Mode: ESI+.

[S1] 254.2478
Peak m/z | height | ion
55.0550 | 34.4 | C4H7+ loss of C12H25NO
57.0705 | 67.5 | C4H9+ loss of C12H23NO
69.0705 | 72.5 | C5H9+ loss of C11H23NO
71.0861 | 27.1 | C5H11+ loss of C11H21NO
80.9484 | 52.6 | 
81.0705 | 37.0 | C6H9+ loss of C10H23NO
83.0861 | 100.0 | C6H11+ loss of C10H21NO
95.0860 | 32.1 | C7H11+ loss of C9H21NO
97.1016 | 62.2 | C7H13+ loss of C9H19NO
100.0764 | 28.1 | C5H10NO+ loss of C11H22
111.1172 | 26.3 | C8H15+ loss of C8H17NO
121.1015 | 31.9 | C9H13+ loss of C7H19NO
135.1169 | 29.9 | C10H15+ loss of C6H17NO
149.1325 | 21.9 | 
216.8996 | 28.1 | 
219.2113 | 36.7 | C16H27+ loss of H2O + NH3
237.2213 | 27.1 | C16H29O+ loss of NH3
254.2478 | 66.5 | precursor
Annotation: Likely formula C16H31NO ([M+H]+, ion C16H32NO+). Likely class: Fatty Acyls. Confidence 0.74. RT = 10.4 min

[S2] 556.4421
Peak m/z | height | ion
57.0706 | 31.0 | C4H9+
69.0706 | 3.3 | 
71.0862 | 25.4 | C5H11+
73.0652 | 5.9 | C4H9O+
74.0971 | 17.7 | 
85.1018 | 14.4 | C6H13+
87.0445 | 4.4 | C4H7O2+
89.0602 | 100.0 | C4H9O2+
97.1014 | 4.1 | C7H13+
117.0912 | 2.2 | 
130.0860 | 2.1 | 
133.0861 | 37.2 | C6H13O3+
177.1111 | 9.6 | 
257.2482 | 2.6 | 
303.3248 | 3.8 | 
Annotation: Likely Octaethylene glycol monododecyl ether, CCCCCCCCCCCCOCCOCCOCCOCCOCCOCCOCCOCCO or a close isomer (C28H58O9, [M+NH4]+). Likely class: Organooxygen compounds. Confidence 0.74. RT = 10.5 min.
Candidates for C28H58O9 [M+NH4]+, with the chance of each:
  Octaethylene glycol monododecyl ether, CCCCCCCCCCCCOCCOCCOCCOCCOCCOCCOCCOCCO (0.74)
  something else (0.26)

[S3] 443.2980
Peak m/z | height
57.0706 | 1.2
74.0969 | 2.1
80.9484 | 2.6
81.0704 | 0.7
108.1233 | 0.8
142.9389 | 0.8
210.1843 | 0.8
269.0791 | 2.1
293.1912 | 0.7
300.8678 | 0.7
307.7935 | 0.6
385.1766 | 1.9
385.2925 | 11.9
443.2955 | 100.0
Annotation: Fragments with one fitting formula: 81.0704 C6H9+, 74.0969 C4H12N+. Formula: undetermined. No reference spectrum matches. RT = 10.5 min

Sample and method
Source given for the study: environmental samples
Mass spectrometer: Q Exactive HF
Preparation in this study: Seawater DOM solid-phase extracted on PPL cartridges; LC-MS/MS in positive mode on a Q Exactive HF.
This injection: setting: ocean cast 12; extract: PPL solid-phase extraction; material: seawater dissolved organic matter; method: LC-MS/MS positive mode, Q Exactive HF
Data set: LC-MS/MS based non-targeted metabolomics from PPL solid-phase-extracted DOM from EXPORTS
Keywords: DOM, LC-MS/MS
Repository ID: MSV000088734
